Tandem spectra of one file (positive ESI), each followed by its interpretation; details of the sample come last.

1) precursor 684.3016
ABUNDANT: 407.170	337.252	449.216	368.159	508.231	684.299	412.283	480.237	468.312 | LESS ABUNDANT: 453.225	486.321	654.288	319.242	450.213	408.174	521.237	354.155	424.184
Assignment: Ion formula probably C35H43N5NaO8+. This ion alone may not settle the call. Confidence 0.74. tR 469 s.

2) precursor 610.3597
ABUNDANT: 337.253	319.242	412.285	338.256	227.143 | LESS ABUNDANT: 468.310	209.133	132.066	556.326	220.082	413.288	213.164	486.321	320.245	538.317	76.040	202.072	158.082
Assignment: Low-mass fragments fit 132.066 C5H10NO3+, 76.040 C2H6NO2+. tR 470 s.

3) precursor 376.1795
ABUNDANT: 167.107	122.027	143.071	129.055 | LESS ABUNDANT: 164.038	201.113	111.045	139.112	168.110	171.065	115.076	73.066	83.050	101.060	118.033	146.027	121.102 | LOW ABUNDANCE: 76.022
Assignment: Low-mass fragments fit 121.102 C9H13+, 111.045 C6H7O2+, 101.060 C5H9O2+, 83.050 C5H7O+, 73.066 C4H9O+. Tentative formulas, best first: C17H30NO6S+ (96% of fragment height). tR 470 s.

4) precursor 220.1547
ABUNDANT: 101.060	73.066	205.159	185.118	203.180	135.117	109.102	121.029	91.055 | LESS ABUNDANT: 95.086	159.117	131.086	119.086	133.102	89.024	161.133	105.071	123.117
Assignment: Neutral losses: H2O + NH3 to 185.118. Low-mass fragments fit 101.060 C5H9O2+, 89.024 C3H5O3+, 73.066 C4H9O+. tR 472 s.

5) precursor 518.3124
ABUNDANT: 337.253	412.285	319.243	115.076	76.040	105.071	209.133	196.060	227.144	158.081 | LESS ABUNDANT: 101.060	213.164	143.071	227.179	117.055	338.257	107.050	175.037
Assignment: Low-mass fragments fit 117.055 C5H9O3+, 107.050 C7H7O+, 105.071 C8H9+, 101.060 C5H9O2+, 76.040 C2H6NO2+. tR 473 s.

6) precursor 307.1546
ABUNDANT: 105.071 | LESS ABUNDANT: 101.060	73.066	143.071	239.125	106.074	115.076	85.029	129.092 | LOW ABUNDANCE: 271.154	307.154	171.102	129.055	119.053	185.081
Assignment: Ion formula probably C17H23O5+. Confidence 0.65. tR 473 s.
Fragment ions: 73.066 C4H9O+ | 85.029 C4H5O2+ | 101.060 C5H9O2+ | 105.071 C8H9+ | 115.076 C6H11O2+ | 129.092 C7H13O2+ | 307.154 precursor

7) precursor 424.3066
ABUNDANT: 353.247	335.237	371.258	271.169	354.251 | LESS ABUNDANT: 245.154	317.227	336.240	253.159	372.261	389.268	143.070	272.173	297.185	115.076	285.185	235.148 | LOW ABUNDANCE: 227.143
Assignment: Tentatively 7-Ketodeoxycholic acid, CC(CCC(=O)O)C1CCC2C3C(=O)CC4CC(O)CCC4(C)C3CC(O)C12C (C24H38O5, [M+NH4]+). Likely class: Steroids and steroid derivatives. Confidence 0.65. tR 474 s.
Possible structures for C24H38O5 [M+NH4]+ (probability): 7-Ketodeoxycholic acid, CC(CCC(=O)O)C1CCC2C3C(=O)CC4CC(O)CCC4(C)C3CC(O)C12C, p=0.65 | something else, p=0.35
Fragment ions: 115.076 C6H11O2+ | 227.143 C16H19O+ | 335.237 C24H31O+ | 353.247 C24H33O2+ | 371.258 C24H35O3+ | 389.268 C24H37O4+

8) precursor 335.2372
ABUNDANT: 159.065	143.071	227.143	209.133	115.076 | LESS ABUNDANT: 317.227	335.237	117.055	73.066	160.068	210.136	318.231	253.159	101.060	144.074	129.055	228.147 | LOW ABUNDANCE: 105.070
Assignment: Neutral losses: H2O to 317.227. Low-mass fragments fit 129.055 C6H9O3+, 117.055 C5H9O3+, 101.060 C5H9O2+, 73.066 C4H9O+. tR 475 s.

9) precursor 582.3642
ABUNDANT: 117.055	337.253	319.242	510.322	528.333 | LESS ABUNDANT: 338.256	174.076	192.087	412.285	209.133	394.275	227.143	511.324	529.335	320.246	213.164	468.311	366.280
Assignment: Ion formula probably C31H52NO9+. Confidence 0.67. tR 475 s.
Fragment ions: 117.055 C5H9O3+ | 174.076 C7H12NO4+ | 192.087 C7H14NO5+ | 209.133 C16H17+ | 213.164 C16H21+ | 227.143 C16H19O+ | 319.242 C24H31+ | 394.275 C23H38O5+• | 412.285 C23H40O6+• | 468.311 C29H42NO4+ | 510.322 C31H44NO5+ | 528.333 C31H46NO6+

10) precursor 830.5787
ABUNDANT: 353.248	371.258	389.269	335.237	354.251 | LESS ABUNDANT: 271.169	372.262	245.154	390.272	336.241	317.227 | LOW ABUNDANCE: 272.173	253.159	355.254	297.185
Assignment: Ion formula probably C48H80NO10+. This ion alone may not settle the call. Confidence 0.89. tR 475 s.
Fragment ions: 245.154 C16H21O2+ | 271.169 C18H23O2+ | 317.227 C24H29+ | 335.237 C24H31O+ | 353.248 C24H33O2+ | 371.258 C24H35O3+ | 389.269 C24H37O4+

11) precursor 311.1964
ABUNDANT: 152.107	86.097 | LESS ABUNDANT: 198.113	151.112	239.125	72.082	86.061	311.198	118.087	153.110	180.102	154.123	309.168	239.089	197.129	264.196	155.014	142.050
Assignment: Ion formula C16H27N2O4+; adduct and structure open. This scan alone may not settle the call. Confidence 0.94. tR 475 s.
Fragment ions: 72.082 C4H10N+ | 86.061 C4H8NO+ | 86.097 C5H12N+ | 118.087 C5H12NO2+ | 142.050 C6H8NO3+ | 151.112 C10H15O+ | 152.107 C9H14NO+ | 154.123 C9H16NO+ | 180.102 C10H14NO2+ | 197.129 C10H17N2O2+ | 198.113 C10H16NO3+ | 311.198 precursor

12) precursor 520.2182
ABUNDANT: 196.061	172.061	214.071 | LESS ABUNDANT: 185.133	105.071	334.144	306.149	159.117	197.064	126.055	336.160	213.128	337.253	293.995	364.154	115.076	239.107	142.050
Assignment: C26H34NO10+; most likely C26H33NO10 as [M+H]+. No structure assigned. This scan alone may not settle the call. Confidence 0.72. tR 476 s.
Fragment ions: 105.071 C8H9+ | 115.076 C6H11O2+ | 126.055 C6H8NO2+ | 142.050 C6H8NO3+ | 159.117 C12H15+ | 172.061 C7H10NO4+ | 185.133 C14H17+ | 196.061 C9H10NO4+ | 213.128 C15H17O+ | 214.071 C9H12NO5+ | 239.107 C16H15O2+ | 306.149 C20H20NO2+ | 334.144 C18H22O6+• | 336.160 C21H22NO3+

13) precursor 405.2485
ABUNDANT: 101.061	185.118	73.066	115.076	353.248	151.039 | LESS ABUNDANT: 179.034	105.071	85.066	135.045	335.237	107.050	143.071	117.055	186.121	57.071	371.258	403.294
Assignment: Ion formula probably C20H37O8+. Confidence 0.56. tR 476 s.
Fragment ions: 57.071 C4H9+ | 73.066 C4H9O+ | 85.066 C5H9O+ | 101.061 C5H9O2+ | 105.071 C8H9+ | 107.050 C7H7O+ | 115.076 C6H11O2+ | 117.055 C5H9O3+ | 135.045 C8H7O2+ | 151.039 C8H7O3+ | 179.034 C9H7O4+ | 185.118 C10H17O3+

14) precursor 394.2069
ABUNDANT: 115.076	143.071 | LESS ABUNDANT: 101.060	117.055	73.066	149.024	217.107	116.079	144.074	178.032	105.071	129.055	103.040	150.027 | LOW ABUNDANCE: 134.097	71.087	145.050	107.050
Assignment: Ion formula probably C17H32NO9+. Confidence 0.64. tR 476 s.
Fragment ions: 73.066 C4H9O+ | 101.060 C5H9O2+ | 103.040 C4H7O3+ | 105.071 C8H9+ | 115.076 C6H11O2+ | 117.055 C5H9O3+ | 129.055 C6H9O3+ | 149.024 C8H5O3+ | 217.107 C10H17O5+

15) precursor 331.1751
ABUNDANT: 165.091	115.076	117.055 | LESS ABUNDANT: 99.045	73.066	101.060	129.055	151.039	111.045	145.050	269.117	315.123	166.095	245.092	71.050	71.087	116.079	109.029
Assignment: Ion formula probably C16H27O7+. This ion alone may not settle the call. Confidence 0.57. tR 477 s.
Fragment ions: 71.050 C4H7O+ | 71.087 C5H11+ | 73.066 C4H9O+ | 99.045 C5H7O2+ | 101.060 C5H9O2+ | 109.029 C6H5O2+ | 111.045 C6H7O2+ | 115.076 C6H11O2+ | 117.055 C5H9O3+ | 129.055 C6H9O3+ | 145.050 C6H9O4+ | 151.039 C8H7O3+ | 165.091 C10H13O2+

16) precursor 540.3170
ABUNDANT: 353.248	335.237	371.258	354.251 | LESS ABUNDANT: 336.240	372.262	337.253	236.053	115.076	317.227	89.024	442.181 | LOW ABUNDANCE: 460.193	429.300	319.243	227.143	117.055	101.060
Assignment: C28H46NO9+; most likely C28H42O9 as [M+NH4]+. No structure assigned. Much of the strong signal is not assigned to this ion. tR 477 s.

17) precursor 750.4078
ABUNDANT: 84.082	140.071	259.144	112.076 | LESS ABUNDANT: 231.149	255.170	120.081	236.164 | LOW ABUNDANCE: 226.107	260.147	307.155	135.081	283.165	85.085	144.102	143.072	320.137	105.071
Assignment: Low-mass fragments fit 120.081 C8H10N+, 112.076 C6H10NO+, 84.082 C5H10N+. Often a marker: 84.082 (lysine or pipecolate immonium); isomers are possible. tR 477 s.

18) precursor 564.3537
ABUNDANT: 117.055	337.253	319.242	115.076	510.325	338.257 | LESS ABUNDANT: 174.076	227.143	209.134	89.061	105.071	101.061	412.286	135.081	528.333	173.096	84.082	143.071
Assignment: Neutral losses: 3 H2O to 510.325. Tentative formulas, best first: C31H50NO8+ (93% of fragment height). Under C31H50NO8+: fragment formulas: 528.333 C31H46NO6+, 510.325 C31H44NO5+, 412.286 C26H38NO3+, 337.253 C24H33O+, 227.143 C16H19O+, 209.134 C16H17+, 174.076 C7H12NO4+, 173.096 C12H13O+, 135.081 C9H11O+, 117.055 C5H9O3+, 115.076 C6H11O2+, 105.071 C8H9+, 101.061 C5H9O2+. tR 478 s.

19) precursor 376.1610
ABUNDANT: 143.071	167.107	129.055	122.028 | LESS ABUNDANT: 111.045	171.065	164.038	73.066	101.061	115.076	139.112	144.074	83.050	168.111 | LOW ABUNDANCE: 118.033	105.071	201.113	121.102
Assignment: Tentative formulas, best first: C17H30NO4S2+ (93% of fragment height). If right, neutral C17H29NO4S2, [M+H]+. Under C17H30NO4S2+: peaks explained: 171.065 C8H11O4+, 167.107 C10H15O2+, 164.038 C5H10NO3S+, 139.112 C9H15O+, 129.055 C6H9O3+, 122.028 C3H8NO2S+, 118.033 C4H8NOS+, 115.076 C6H11O2+, 111.045 C6H7O2+, 101.061 C5H9O2+, 83.050 C5H7O+, 73.066 C4H9O+. tR 478 s.

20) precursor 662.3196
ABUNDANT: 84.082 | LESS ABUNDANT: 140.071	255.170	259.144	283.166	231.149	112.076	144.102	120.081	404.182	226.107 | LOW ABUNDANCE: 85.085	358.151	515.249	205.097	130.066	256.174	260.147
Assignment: Ion formula probably C35H44N5O8+. Likely class: Carboxylic acids and derivatives. Confidence 0.77. tR 479 s.
Fragment ions: 84.082 C5H10N+ | 112.076 C6H10NO+ | 120.081 C8H10N+ | 140.071 C7H10NO2+ | 144.102 C7H14NO2+ | 205.097 C11H13N2O2+ | 231.149 C14H19N2O+ | 255.170 C13H23N2O3+ | 259.144 C15H19N2O2+ | 283.166 C14H23N2O4+ | 404.182 C20H26N3O6+ | 515.249 C33H31N4O2+

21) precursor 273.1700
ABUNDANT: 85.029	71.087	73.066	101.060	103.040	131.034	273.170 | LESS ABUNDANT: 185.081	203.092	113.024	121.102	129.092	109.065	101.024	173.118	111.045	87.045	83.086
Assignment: Tentative formulas, best first: C14H25O5+ (97% of fragment height). If right, neutral C14H24O5, [M+H]+. Under C14H25O5+: fragment formulas: 203.092 C9H15O5+, 185.081 C9H13O4+, 173.118 C9H17O3+, 131.034 C5H7O4+, 129.092 C7H13O2+, 121.102 C9H13+, 113.024 C5H5O3+, 111.045 C6H7O2+, 109.065 C7H9O+, 103.040 C4H7O3+, 101.060 C5H9O2+, 101.024 C4H5O3+, 87.045 C4H7O2+, 85.029 C4H5O2+, 83.086 C6H11+, 73.066 C4H9O+, 71.087 C5H11+. tR 480 s.

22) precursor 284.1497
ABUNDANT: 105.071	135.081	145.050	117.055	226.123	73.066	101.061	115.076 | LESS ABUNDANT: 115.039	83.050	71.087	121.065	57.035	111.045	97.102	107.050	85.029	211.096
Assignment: C14H22NO5+; most likely C14H18O5 as [M+NH4]+. No structure assigned. Confidence 0.78. tR 480 s.
Fragment ions: 57.035 C3H5O+ | 71.087 C5H11+ | 73.066 C4H9O+ | 83.050 C5H7O+ | 85.029 C4H5O2+ | 97.102 C7H13+ | 101.061 C5H9O2+ | 105.071 C8H9+ | 107.050 C7H7O+ | 111.045 C6H7O2+ | 115.039 C5H7O3+ | 115.076 C6H11O2+ | 117.055 C5H9O3+ | 121.065 C8H9O+ | 135.081 C9H11O+ | 145.050 C6H9O4+ | 211.096 C11H15O4+

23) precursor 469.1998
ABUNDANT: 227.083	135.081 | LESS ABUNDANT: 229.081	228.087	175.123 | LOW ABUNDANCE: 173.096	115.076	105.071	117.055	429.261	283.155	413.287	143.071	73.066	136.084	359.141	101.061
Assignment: Tentative formulas, best first: C22H33N2O7S+ (91% of fragment height). tR 481 s.

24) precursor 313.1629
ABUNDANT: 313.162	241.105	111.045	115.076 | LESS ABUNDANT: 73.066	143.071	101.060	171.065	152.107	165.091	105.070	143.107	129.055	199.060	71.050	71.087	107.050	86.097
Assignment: Low-mass fragments fit 129.055 C6H9O3+, 115.076 C6H11O2+, 111.045 C6H7O2+, 107.050 C7H7O+, 105.070 C8H9+, 101.060 C5H9O2+, 86.097 C5H12N+, 73.066 C4H9O+, 71.087 C5H11+, 71.050 C4H7O+. Often a marker: 86.097 (leucine or isoleucine immonium); isomers are possible. tR 481 s.

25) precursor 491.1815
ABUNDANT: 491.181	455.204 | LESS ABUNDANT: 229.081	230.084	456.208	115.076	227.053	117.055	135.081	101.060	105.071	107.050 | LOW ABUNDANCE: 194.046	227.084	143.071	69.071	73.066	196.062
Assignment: Low-mass fragments fit 117.055 C5H9O3+, 115.076 C6H11O2+, 107.050 C7H7O+, 105.071 C8H9+, 101.060 C5H9O2+, 73.066 C4H9O+, 69.071 C5H9+. tR 481 s.

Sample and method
Organism: Fusarium fujikuroi
Instrument: Q Exactive
Material: culture extract
Treatment: unconditioned medium control
Medium: high-nitrogen ICI medium (60 mM NH4NO3)
Project: Fusarium
Tags: Co-Culture 10% ICI 100% ICI
Repository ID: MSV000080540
